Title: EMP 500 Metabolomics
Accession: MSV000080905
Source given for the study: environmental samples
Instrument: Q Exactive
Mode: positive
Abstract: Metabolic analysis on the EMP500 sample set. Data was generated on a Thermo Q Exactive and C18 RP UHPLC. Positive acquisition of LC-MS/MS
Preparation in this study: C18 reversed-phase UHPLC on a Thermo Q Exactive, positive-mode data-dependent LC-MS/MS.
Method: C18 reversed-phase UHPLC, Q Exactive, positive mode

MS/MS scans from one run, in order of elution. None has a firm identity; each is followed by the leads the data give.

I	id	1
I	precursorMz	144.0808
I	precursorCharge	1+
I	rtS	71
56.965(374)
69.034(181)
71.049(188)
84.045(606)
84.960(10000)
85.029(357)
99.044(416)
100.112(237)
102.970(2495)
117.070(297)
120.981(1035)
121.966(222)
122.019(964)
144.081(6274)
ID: Best ion formula, uncertain: C10H10N+. Some main peaks are unassigned, so the spectrum may be mixed.

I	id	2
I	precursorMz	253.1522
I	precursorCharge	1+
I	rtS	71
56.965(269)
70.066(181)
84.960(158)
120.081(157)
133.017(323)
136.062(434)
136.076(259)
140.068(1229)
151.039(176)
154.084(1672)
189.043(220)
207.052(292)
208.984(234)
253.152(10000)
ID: Ion C11H22N2NaO3+, likely [M+Na]+ of C11H22N2O3; structure open. Estimated probability 0.82.
Structure candidates for C11H22N2O3 [M+Na]+, most likely first: 14% Leucylvaline, CC(C)CC(N)C(=O)NC(C(=O)O)C(C)C | 7% CC(C)NCCC(=O)NC(C(=O)O)C(C)C | 3% CCCNC(C)C(=O)NC(C(=O)O)C(C)C (in silico) | 76% none of these
Peaks: 253.152 = C11H22N2NaO3+ precursor | 154.084 = C6H13NNaO2+ loss of C5H9NO | 140.068 = C5H11NNaO2+ | 136.076 = C8H10NO+ | 120.081 = C8H10N+ | 70.066 = C4H8N+

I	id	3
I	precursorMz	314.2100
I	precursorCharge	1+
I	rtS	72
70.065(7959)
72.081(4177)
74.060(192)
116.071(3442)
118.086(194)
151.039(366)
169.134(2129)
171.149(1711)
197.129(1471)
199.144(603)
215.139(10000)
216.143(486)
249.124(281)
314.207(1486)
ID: Fragments with one fitting formula: 116.071 C5H10NO2+, 72.081 C4H10N+, 70.065 C4H8N+. Possible markers: 70.065 (proline immonium).

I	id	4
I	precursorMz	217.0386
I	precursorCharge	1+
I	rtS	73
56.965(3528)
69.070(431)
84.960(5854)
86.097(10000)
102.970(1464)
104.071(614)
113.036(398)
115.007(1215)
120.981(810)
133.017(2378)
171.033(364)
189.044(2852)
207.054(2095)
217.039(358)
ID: Losses from the precursor: CO to 189.044.

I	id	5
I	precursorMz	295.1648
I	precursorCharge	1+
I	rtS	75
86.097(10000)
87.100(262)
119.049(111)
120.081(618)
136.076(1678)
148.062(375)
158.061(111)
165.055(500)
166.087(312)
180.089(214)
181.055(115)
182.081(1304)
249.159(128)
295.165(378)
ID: [M+H]+ of C15H22N2O4; a weak lead is H-Leu-Tyr-OH, CC(C)CC(N)C(=O)NC(Cc1ccc(O)cc1)C(=O)O or something close to it. Likely class: Carboxylic acids and derivatives. Estimated probability 0.64.
Structure candidates for C15H22N2O4 [M+H]+, most likely first: 64% H-Leu-Tyr-OH, CC(C)CC(N)C(=O)NC(Cc1ccc(O)cc1)C(=O)O | 11% Ile-Tyr, CCC(C)C(N)C(=O)NC(Cc1ccc(O)cc1)C(=O)O | 25% none of these
Peaks: 295.165 = C15H23N2O4+ precursor | 182.081 = C9H12NO3+ | 165.055 = C9H9O3+ | 136.076 = C8H10NO+ | 120.081 = C8H10N+ | 86.097 = C5H12N+

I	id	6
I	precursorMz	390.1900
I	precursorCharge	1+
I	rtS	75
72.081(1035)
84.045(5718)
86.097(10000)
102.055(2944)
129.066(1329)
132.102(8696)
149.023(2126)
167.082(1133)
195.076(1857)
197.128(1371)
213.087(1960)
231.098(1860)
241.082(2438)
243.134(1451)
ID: [M+H]+ of C16H27N3O8; a weak lead is Glu-Glu-Leu, CC(C)CC(NC(=O)C(CCC(=O)O)NC(=O)C(N)CCC(=O)O)C(=O)O or something close to it. Likely class: Polypeptides. Estimated probability 0.52.
Structure candidates for C16H27N3O8 [M+H]+, most likely first: 34% Glu-Glu-Leu, CC(C)CC(NC(=O)C(CCC(=O)O)NC(=O)C(N)CCC(=O)O)C(=O)O | 10% Glu-Glu-Ile, CCC(C)C(NC(=O)C(CCC(=O)O)NC(=O)C(N)CCC(=O)O)C(=O)O | 56% none of these
Peaks: 243.134 = C11H19N2O4+ | 241.082 = C10H13N2O5+ | 231.098 = C9H15N2O5+ | 213.087 = C9H13N2O4+ | 197.128 = C10H17N2O2+ | 195.076 = C9H11N2O3+ | 167.082 = C8H11N2O2+ | 149.023 = C8H5O3+ | 132.102 = C6H14NO2+ | 129.066 = C5H9N2O2+ | 102.055 = C4H8NO2+ | 86.097 = C5H12N+ | 84.045 = C4H6NO+ | 72.081 = C4H10N+

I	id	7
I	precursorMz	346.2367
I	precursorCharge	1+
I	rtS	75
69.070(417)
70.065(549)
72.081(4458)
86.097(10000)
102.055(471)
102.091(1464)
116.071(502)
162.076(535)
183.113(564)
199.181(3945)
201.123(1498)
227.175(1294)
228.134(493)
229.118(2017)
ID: Fragments with one fitting formula: 116.071 C5H10NO2+, 86.097 C5H12N+, 72.081 C4H10N+, 70.065 C4H8N+. Possible markers: 86.097 (leucine or isoleucine immonium).

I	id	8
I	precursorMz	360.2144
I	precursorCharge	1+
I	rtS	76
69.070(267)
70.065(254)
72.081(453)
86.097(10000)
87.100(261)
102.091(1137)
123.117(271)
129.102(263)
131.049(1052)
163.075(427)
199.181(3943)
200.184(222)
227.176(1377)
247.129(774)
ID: Ion C16H30N3O6+, likely [M+H]+ of C16H29N3O6; structure open. Estimated probability 0.98.
Structure candidates for C16H29N3O6 [M+H]+, most likely first: 11% Ile-Ile-Asp, CCC(C)C(N)C(=O)NC(C(=O)NC(CC(=O)O)C(=O)O)C(C)CC | 9% Ile-Leu-Asp, CCC(C)C(N)C(=O)NC(CC(C)C)C(=O)NC(CC(=O)O)C(=O)O | 8% Leu-Ile-Asp, CCC(C)C(NC(=O)C(N)CC(C)C)C(=O)NC(CC(=O)O)C(=O)O | 6% Leu-Leu-Asp, CC(C)CC(N)C(=O)NC(CC(C)C)C(=O)NC(CC(=O)O)C(=O)O | 66% none of these
Peaks: 247.129 = C10H19N2O5+ | 227.176 = C12H23N2O2+ | 199.181 = C11H23N2O+ | 163.075 = C10H11O2+ | 131.049 = C9H7O+ | 102.091 = C5H12NO+ | 86.097 = C5H12N+ | 72.081 = C4H10N+

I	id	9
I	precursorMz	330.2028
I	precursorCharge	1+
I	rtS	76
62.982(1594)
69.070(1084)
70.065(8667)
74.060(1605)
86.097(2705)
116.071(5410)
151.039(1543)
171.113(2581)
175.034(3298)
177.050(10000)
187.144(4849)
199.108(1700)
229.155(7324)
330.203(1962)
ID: Ion C15H28N3O5+, likely [M+H]+ of C15H27N3O5; structure open. Estimated probability 0.93.
Structure candidates for C15H27N3O5 [M+H]+, most likely first: 18% Thr-Ile-Pro, CCC(C)C(NC(=O)C(N)C(C)O)C(=O)N1CCCC1C(=O)O | 4% Thr-Pro-Ile, CCC(C)C(NC(=O)C1CCCN1C(=O)C(N)C(C)O)C(=O)O | 78% none of these
Peaks: 330.203 = C15H28N3O5+ precursor | 229.155 = C11H21N2O3+ | 199.108 = C9H15N2O3+ | 187.144 = C9H19N2O2+ | 177.050 = C5H9N2O5+ | 175.034 = C5H7N2O5+ | 171.113 = C8H15N2O2+ | 151.039 = C8H7O3+ | 116.071 = C5H10NO2+ | 86.097 = C5H12N+ | 74.060 = C3H8NO+ | 70.065 = C4H8N+ | 69.070 = C5H9+

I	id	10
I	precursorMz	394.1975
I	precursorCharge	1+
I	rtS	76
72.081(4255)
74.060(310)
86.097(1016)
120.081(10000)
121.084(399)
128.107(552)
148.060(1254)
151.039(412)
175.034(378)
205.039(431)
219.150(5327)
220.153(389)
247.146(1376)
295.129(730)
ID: Ion C19H28N3O6+, likely [M+H]+ of C19H27N3O6; structure open. A better scan would help confirm this. Estimated probability 0.86.
Structure candidates for C19H27N3O6 [M+H]+, most likely first: 19% Phe-Val-Glu, CC(C)C(NC(=O)C(N)Cc1ccccc1)C(=O)NC(CCC(=O)O)C(=O)O | 4% Val-Phe-Glu, CC(C)C(N)C(=O)NC(Cc1ccccc1)C(=O)NC(CCC(=O)O)C(=O)O | 77% none of these
Peaks: 295.129 = C14H19N2O5+ loss of C5H9NO | 219.150 = C13H19N2O+ | 151.039 = C8H7O3+ | 148.060 = C5H10NO4+ | 128.107 = C7H14NO+ | 120.081 = C8H10N+ | 86.097 = C5H12N+ | 72.081 = C4H10N+

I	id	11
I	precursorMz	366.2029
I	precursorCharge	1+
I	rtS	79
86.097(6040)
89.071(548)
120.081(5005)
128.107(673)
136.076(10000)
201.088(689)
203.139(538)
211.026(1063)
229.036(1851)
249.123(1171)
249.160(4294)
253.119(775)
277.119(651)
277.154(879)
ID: [M+H]+ of C18H27N3O5; a weak lead is Tyr-Leu-Ala, CC(C)CC(NC(=O)C(N)Cc1ccc(O)cc1)C(=O)NC(C)C(=O)O or something close to it. Estimated probability 0.52.
Structure candidates for C18H27N3O5 [M+H]+, most likely first: 8% Tyr-Leu-Ala, CC(C)CC(NC(=O)C(N)Cc1ccc(O)cc1)C(=O)NC(C)C(=O)O | 3% Tyr-Ile-Ala, CCC(C)C(NC(=O)C(N)Cc1ccc(O)cc1)C(=O)NC(C)C(=O)O | 89% none of these
Peaks: 277.154 = C15H21N2O3+ loss of C3H7NO2 | 277.119 = C14H17N2O4+ loss of C4H11NO | 253.119 = C12H17N2O4+ | 249.160 = C14H21N2O2+ | 249.123 = C13H17N2O3+ | 203.139 = C9H19N2O3+ | 201.088 = C8H13N2O4+ | 136.076 = C8H10NO+ | 128.107 = C7H14NO+ | 120.081 = C8H10N+ | 89.071 = C3H9N2O+ | 86.097 = C5H12N+

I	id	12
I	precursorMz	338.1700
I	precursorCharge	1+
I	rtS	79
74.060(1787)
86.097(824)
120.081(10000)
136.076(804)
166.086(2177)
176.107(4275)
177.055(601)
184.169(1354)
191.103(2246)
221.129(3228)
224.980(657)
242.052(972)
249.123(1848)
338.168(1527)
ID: [M+H]+ of C16H23N3O5; a weak lead is Phe-Thr-Ala, CC(NC(=O)C(NC(=O)C(N)Cc1ccccc1)C(C)O)C(=O)O or something close to it. Estimated probability 0.61.
Structure candidates for C16H23N3O5 [M+H]+, most likely first: 61% Phe-Thr-Ala, CC(NC(=O)C(NC(=O)C(N)Cc1ccccc1)C(C)O)C(=O)O | 39% none of these
Peaks: 338.168 = C16H24N3O5+ precursor | 249.123 = C13H17N2O3+ loss of C3H7NO2 | 221.129 = C12H17N2O2+ | 191.103 = C7H15N2O4+ | 177.055 = C10H9O3+ | 176.107 = C11H14NO+ | 166.086 = C9H12NO2+ | 136.076 = C8H10NO+ | 120.081 = C8H10N+ | 86.097 = C5H12N+ | 74.060 = C3H8NO+

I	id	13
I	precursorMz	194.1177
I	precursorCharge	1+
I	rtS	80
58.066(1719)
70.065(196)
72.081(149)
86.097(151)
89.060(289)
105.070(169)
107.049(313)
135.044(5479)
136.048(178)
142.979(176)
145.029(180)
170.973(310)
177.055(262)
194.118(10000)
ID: Ion C11H16NO2+, likely [M]+ of C11H16NO2; structure open. Estimated probability 0.85.
Structure candidates for C11H16NO2 [M]+, most likely first: 57% (4-carboxyphenyl)methyl-trimethylazanium, C[N+](C)(C)Cc1ccc(C(=O)O)cc1 | 6% (3-carboxyphenyl)methyl-trimethylazanium, C[N+](C)(C)Cc1cccc(C(=O)O)c1 | 37% none of these
Peaks: 194.118 = C11H16NO2+ precursor | 135.044 = C8H7O2+ loss of C3H9N | 107.049 = C7H7O+ loss of C4H9NO | 58.066 = C3H8N+

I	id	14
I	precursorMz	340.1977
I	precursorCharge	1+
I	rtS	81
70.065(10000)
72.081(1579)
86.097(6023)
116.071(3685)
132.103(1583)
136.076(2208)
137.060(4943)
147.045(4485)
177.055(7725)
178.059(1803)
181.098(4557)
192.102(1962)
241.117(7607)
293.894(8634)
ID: Best ion formula, uncertain: C15H26N5O4+. The call may need more than this one scan. Estimated probability 0.66.
Structure candidates for C15H25N5O4 [M+H]+, most likely first: 29% CCC(C)C(N)C(=O)NC(Cc1cnc[nH]1)C(=O)NC(C)C(=O)O | 3% CC(C)CC(N)C(=O)NC(Cc1cnc[nH]1)C(=O)NC(C)C(=O)O | 68% none of these
Peaks: 241.117 = C9H15N5O3+• | 192.102 = C11H14NO2+ | 181.098 = C9H13N2O2+ | 177.055 = C10H9O3+ | 147.045 = C9H7O2+ | 137.060 = C8H9O2+ | 136.076 = C8H10NO+ | 132.103 = C6H14NO2+ | 116.071 = C5H10NO2+ | 86.097 = C5H12N+ | 72.081 = C4H10N+ | 70.065 = C4H8N+

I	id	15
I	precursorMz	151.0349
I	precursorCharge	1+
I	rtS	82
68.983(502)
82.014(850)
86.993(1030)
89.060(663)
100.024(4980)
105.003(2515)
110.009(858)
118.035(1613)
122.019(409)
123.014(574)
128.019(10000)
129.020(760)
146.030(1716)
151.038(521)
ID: Reads as magnesium adduct ion (MgC5H7N2O2+). Estimated probability 0.79.

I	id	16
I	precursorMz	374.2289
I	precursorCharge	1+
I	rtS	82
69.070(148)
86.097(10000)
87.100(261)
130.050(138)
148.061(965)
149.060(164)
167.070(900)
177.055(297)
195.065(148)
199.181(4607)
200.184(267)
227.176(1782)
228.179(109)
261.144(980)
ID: [M+H]+ of C17H31N3O6; a weak lead is Ile-Leu-Glu, CCC(C)C(N)C(=O)NC(CC(C)C)C(=O)NC(CCC(=O)O)C(=O)O or something close to it. Estimated probability 0.50.
Structure candidates for C17H31N3O6 [M+H]+, most likely first: 6% Ile-Ile-Glu, CCC(C)C(N)C(=O)NC(C(=O)NC(CCC(=O)O)C(=O)O)C(C)CC | 6% Leu-Leu-Glu, CC(C)CC(N)C(=O)NC(CC(C)C)C(=O)NC(CCC(=O)O)C(=O)O | 5% Ile-Leu-Glu, CCC(C)C(N)C(=O)NC(CC(C)C)C(=O)NC(CCC(=O)O)C(=O)O | 83% none of these
Peaks: 261.144 = C11H21N2O5+ | 227.176 = C12H23N2O2+ | 199.181 = C11H23N2O+ | 167.070 = C9H11O3+ | 148.061 = C5H10NO4+ | 86.097 = C5H12N+

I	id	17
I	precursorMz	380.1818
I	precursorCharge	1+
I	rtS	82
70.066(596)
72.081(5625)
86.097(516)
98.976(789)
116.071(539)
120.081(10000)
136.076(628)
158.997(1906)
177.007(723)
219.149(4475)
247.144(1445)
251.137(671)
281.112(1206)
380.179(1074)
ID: [M+H]+ of C18H25N3O6; a weak lead is Val-Phe-Asp, CC(C)C(N)C(=O)NC(Cc1ccccc1)C(=O)NC(CC(=O)O)C(=O)O or something close to it. Likely class: Polypeptides. Estimated probability 0.61.
Structure candidates for C18H25N3O6 [M+H]+, most likely first: 61% Val-Phe-Asp, CC(C)C(N)C(=O)NC(Cc1ccccc1)C(=O)NC(CC(=O)O)C(=O)O | 39% none of these
Peaks: 380.179 = C18H26N3O6+ precursor | 281.112 = C13H17N2O5+ loss of C5H9NO | 247.144 = C14H19N2O2+ | 219.149 = C13H19N2O+ | 136.076 = C8H10NO+ | 120.081 = C8H10N+ | 116.071 = C5H10NO2+ | 86.097 = C5H12N+ | 72.081 = C4H10N+ | 70.066 = C4H8N+

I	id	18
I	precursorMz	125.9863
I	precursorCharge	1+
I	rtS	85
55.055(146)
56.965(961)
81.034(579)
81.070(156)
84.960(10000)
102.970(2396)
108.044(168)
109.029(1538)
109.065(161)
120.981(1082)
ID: Reads as calcium adduct ion (CaC3H4NO2+). Estimated probability 0.65.

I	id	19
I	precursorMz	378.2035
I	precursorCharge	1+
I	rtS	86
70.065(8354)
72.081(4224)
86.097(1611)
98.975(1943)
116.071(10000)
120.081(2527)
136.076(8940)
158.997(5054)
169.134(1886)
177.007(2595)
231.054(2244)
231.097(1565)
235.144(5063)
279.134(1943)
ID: [M+H]+ of C19H27N3O5; a weak lead is Tyr-Val-Pro, CC(C)C(NC(=O)C(N)Cc1ccc(O)cc1)C(=O)N1CCCC1C(=O)O or something close to it. Likely class: Carboxylic acids and derivatives. Estimated probability 0.52.
Structure candidates for C19H27N3O5 [M+H]+, most likely first: 27% Val-Tyr-Pro, CC(C)C(N)C(=O)NC(Cc1ccc(O)cc1)C(=O)N1CCCC1C(=O)O | 20% Tyr-Val-Pro, CC(C)C(NC(=O)C(N)Cc1ccc(O)cc1)C(=O)N1CCCC1C(=O)O | 53% none of these
Peaks: 279.134 = C14H19N2O4+ loss of C5H9NO | 235.144 = C13H19N2O2+ | 231.097 = C9H15N2O5+ | 169.134 = C9H17N2O+ | 136.076 = C8H10NO+ | 120.081 = C8H10N+ | 116.071 = C5H10NO2+ | 86.097 = C5H12N+ | 72.081 = C4H10N+ | 70.065 = C4H8N+

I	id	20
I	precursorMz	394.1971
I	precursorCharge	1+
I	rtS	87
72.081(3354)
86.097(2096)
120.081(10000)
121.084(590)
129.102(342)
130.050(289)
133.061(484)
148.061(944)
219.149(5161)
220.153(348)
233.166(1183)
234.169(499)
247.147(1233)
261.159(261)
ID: Ion C19H28N3O6+, likely [M+H]+ of C19H27N3O6; structure open. A better scan would help confirm this. Estimated probability 0.91.
Structure candidates for C19H27N3O6 [M+H]+, most likely first: 21% Phe-Val-Glu, CC(C)C(NC(=O)C(N)Cc1ccccc1)C(=O)NC(CCC(=O)O)C(=O)O | 5% Val-Phe-Glu, CC(C)C(N)C(=O)NC(Cc1ccccc1)C(=O)NC(CCC(=O)O)C(=O)O | 74% none of these
Peaks: 233.166 = C14H21N2O+ | 219.149 = C13H19N2O+ | 148.061 = C5H10NO4+ | 133.061 = C4H9N2O3+ | 120.081 = C8H10N+ | 86.097 = C5H12N+ | 72.081 = C4H10N+

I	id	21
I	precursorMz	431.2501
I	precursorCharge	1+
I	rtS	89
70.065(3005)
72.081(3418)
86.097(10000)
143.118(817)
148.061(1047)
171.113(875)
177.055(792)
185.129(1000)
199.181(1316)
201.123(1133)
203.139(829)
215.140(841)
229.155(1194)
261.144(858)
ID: [M+H]+ of C19H34N4O7; a weak lead is CCC(C)C(N)C(=O)NC(C)C(=O)NC(C(=O)NC(CCC(=O)O)C(=O)O)C(C)C or something close to it. Estimated probability 0.51.
Peaks: 261.144 = C11H21N2O5+ | 229.155 = C11H21N2O3+ | 215.140 = C10H19N2O3+ | 203.139 = C9H19N2O3+ | 201.123 = C9H17N2O3+ | 199.181 = C11H23N2O+ | 185.129 = C9H17N2O2+ | 177.055 = C10H9O3+ | 171.113 = C8H15N2O2+ | 148.061 = C5H10NO4+ | 143.118 = C7H15N2O+ | 86.097 = C5H12N+ | 72.081 = C4H10N+ | 70.065 = C4H8N+

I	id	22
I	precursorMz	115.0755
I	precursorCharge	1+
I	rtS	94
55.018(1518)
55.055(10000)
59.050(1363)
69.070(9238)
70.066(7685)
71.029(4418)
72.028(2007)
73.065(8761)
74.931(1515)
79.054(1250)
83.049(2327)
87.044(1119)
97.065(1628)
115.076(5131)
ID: Losses from the precursor: CH4O to 83.049, C2H2O to 73.065, CH2O2 to 69.070, C2H4O2 to 55.055. Fragments with one fitting formula: 87.044 C4H7O2+, 83.049 C5H7O+, 73.065 C4H9O+, 70.066 C4H8N+, 69.070 C5H9+, 59.050 C3H7O+, 55.055 C4H7+, 55.018 C3H3O+. Possible markers: 70.066 (proline immonium).

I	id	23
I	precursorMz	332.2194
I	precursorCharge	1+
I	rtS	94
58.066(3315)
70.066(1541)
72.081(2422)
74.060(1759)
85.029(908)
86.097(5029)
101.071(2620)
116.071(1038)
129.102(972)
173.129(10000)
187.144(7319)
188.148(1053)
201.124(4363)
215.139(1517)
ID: Ion C15H30N3O5+, likely [M+H]+ of C15H29N3O5; structure open. Estimated probability 0.95.
Structure candidates for C15H29N3O5 [M+H]+, most likely first: 20% Thr-Val-Leu, CC(C)CC(NC(=O)C(NC(=O)C(N)C(C)O)C(C)C)C(=O)O | 14% Thr-Val-Ile, CCC(C)C(NC(=O)C(NC(=O)C(N)C(C)O)C(C)C)C(=O)O | 66% none of these
Peaks: 215.139 = C10H19N2O3+ | 201.124 = C9H17N2O3+ | 187.144 = C9H19N2O2+ | 173.129 = C8H17N2O2+ | 129.102 = C6H13N2O+ | 116.071 = C5H10NO2+ | 101.071 = C4H9N2O+ | 86.097 = C5H12N+ | 85.029 = C4H5O2+ | 74.060 = C3H8NO+ | 72.081 = C4H10N+ | 70.066 = C4H8N+ | 58.066 = C3H8N+

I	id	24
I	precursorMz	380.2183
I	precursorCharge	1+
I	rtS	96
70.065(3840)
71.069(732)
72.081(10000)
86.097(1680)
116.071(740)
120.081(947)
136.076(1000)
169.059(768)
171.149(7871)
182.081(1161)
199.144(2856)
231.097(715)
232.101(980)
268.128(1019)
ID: [M+H]+ of C19H29N3O5; a weak lead is Val-Val-Tyr, CC(C)C(N)C(=O)NC(C(=O)NC(Cc1ccc(O)cc1)C(=O)O)C(C)C or something close to it. Likely class: Polypeptides. Estimated probability 0.54.
Structure candidates for C19H29N3O5 [M+H]+, most likely first: 54% Val-Val-Tyr, CC(C)C(N)C(=O)NC(C(=O)NC(Cc1ccc(O)cc1)C(=O)O)C(C)C | 46% none of these
Peaks: 268.128 = C12H18N3O4+ | 231.097 = C9H15N2O5+ | 199.144 = C10H19N2O2+ | 182.081 = C9H12NO3+ | 171.149 = C9H19N2O+ | 136.076 = C8H10NO+ | 120.081 = C8H10N+ | 116.071 = C5H10NO2+ | 86.097 = C5H12N+ | 72.081 = C4H10N+ | 70.065 = C4H8N+

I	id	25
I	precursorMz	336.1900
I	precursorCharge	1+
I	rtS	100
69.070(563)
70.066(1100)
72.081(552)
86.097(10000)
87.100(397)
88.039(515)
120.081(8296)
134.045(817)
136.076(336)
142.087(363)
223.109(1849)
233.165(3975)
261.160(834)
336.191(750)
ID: [M+H]+ of C17H25N3O4; a weak lead is Leu-Phe-Gly, CC(C)CC(N)C(=O)NC(Cc1ccccc1)C(=O)NCC(=O)O or something close to it. A better scan would help confirm this. Estimated probability 0.50.
Structure candidates for C17H25N3O4 [M+H]+, most likely first: 27% Leu-Phe-Gly, CC(C)CC(N)C(=O)NC(Cc1ccccc1)C(=O)NCC(=O)O | 5% Ile-Phe-Gly, CCC(C)C(N)C(=O)NC(Cc1ccccc1)C(=O)NCC(=O)O | 68% none of these
Peaks: 336.191 = C17H26N3O4+ precursor | 261.160 = C15H21N2O2+ loss of C2H5NO2 | 233.165 = C14H21N2O+ | 223.109 = C11H15N2O3+ | 134.045 = C4H8NO4+ | 120.081 = C8H10N+ | 88.039 = C3H6NO2+ | 86.097 = C5H12N+ | 72.081 = C4H10N+ | 70.066 = C4H8N+ | 69.070 = C5H9+

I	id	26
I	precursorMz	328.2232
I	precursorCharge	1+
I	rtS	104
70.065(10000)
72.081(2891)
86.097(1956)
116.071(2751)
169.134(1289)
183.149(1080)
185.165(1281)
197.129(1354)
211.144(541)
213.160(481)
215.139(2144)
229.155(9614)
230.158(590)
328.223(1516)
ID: [M+H]+ of C16H29N3O4; a weak lead is Diprotin B, CC(C)CC(NC(=O)C1CCCN1C(=O)C(N)C(C)C)C(=O)O or something close to it. Likely class: Carboxylic acids and derivatives. Estimated probability 0.52.
Structure candidates for C16H29N3O4 [M+H]+, most likely first: 30% Diprotin B, CC(C)CC(NC(=O)C1CCCN1C(=O)C(N)C(C)C)C(=O)O | 11% CCC(C)C(NC(=O)C1CCCN1C(=O)C(N)C(C)C)C(=O)O | 59% none of these
Peaks: 328.223 = C16H30N3O4+ precursor | 229.155 = C11H21N2O3+ loss of C5H9NO | 215.139 = C10H19N2O3+ | 213.160 = C11H21N2O2+ | 211.144 = C11H19N2O2+ | 197.129 = C10H17N2O2+ | 185.165 = C10H21N2O+ | 183.149 = C10H19N2O+ | 169.134 = C9H17N2O+ | 116.071 = C5H10NO2+ | 86.097 = C5H12N+ | 72.081 = C4H10N+ | 70.065 = C4H8N+

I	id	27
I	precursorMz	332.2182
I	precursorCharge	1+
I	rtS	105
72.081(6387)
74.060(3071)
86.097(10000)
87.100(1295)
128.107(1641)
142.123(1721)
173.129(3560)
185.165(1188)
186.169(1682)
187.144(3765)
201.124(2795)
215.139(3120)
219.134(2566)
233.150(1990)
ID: Ion C15H30N3O5+, likely [M+H]+ of C15H29N3O5; structure open. Estimated probability 0.99.
Structure candidates for C15H29N3O5 [M+H]+, most likely first: 7% Leu-Thr-Val, CC(C)CC(N)C(=O)NC(C(=O)NC(C(=O)O)C(C)C)C(C)O | 7% Val-Thr-Leu, CC(C)CC(NC(=O)C(NC(=O)C(N)C(C)C)C(C)O)C(=O)O | 86% none of these
Peaks: 233.150 = C10H21N2O4+ loss of C5H9NO | 219.134 = C9H19N2O4+ | 215.139 = C10H19N2O3+ | 201.124 = C9H17N2O3+ | 187.144 = C9H19N2O2+ | 185.165 = C10H21N2O+ | 173.129 = C8H17N2O2+ | 142.123 = C8H16NO+ | 128.107 = C7H14NO+ | 86.097 = C5H12N+ | 74.060 = C3H8NO+ | 72.081 = C4H10N+

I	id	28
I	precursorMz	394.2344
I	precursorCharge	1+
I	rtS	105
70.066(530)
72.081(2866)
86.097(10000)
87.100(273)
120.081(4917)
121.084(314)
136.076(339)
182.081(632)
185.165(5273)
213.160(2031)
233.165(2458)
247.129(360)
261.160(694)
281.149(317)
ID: [M+H]+ of C20H31N3O5; a weak lead is Leu-Val-Tyr, CC(C)CC(N)C(=O)NC(C(=O)NC(Cc1ccc(O)cc1)C(=O)O)C(C)C or something close to it. Estimated probability 0.52.
Structure candidates for C20H31N3O5 [M+H]+, most likely first: 41% Leu-Val-Tyr, CC(C)CC(N)C(=O)NC(C(=O)NC(Cc1ccc(O)cc1)C(=O)O)C(C)C | 12% Ile-Val-Tyr, CCC(C)C(N)C(=O)NC(C(=O)NC(Cc1ccc(O)cc1)C(=O)O)C(C)C | 47% none of these
Peaks: 261.160 = C15H21N2O2+ | 233.165 = C14H21N2O+ | 213.160 = C11H21N2O2+ | 185.165 = C10H21N2O+ | 182.081 = C9H12NO3+ | 120.081 = C8H10N+ | 86.097 = C5H12N+ | 72.081 = C4H10N+ | 70.066 = C4H8N+

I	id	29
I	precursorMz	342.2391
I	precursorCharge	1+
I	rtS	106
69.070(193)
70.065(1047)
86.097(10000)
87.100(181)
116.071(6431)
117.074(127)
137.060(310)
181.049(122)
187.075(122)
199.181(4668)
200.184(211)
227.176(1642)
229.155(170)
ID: [M+H]+ of C17H31N3O4; a weak lead is Ile-Ile-Pro, CCC(C)C(N)C(=O)NC(C(=O)N1CCCC1C(=O)O)C(C)CC or something close to it. Likely class: Carboxylic acids and derivatives. Estimated probability 0.53.
Structure candidates for C17H31N3O4 [M+H]+, most likely first: 25% Ile-Ile-Pro, CCC(C)C(N)C(=O)NC(C(=O)N1CCCC1C(=O)O)C(C)CC | 8% Ile-Leu-Pro, CCC(C)C(N)C(=O)NC(CC(C)C)C(=O)N1CCCC1C(=O)O | 5% Leu-Ile-Pro, CCC(C)C(NC(=O)C(N)CC(C)C)C(=O)N1CCCC1C(=O)O | 5% Leu-Leu-Pro, CC(C)CC(N)C(=O)NC(CC(C)C)C(=O)N1CCCC1C(=O)O | 57% none of these
Peaks: 227.176 = C12H23N2O2+ | 199.181 = C11H23N2O+ | 116.071 = C5H10NO2+ | 86.097 = C5H12N+ | 70.065 = C4H8N+
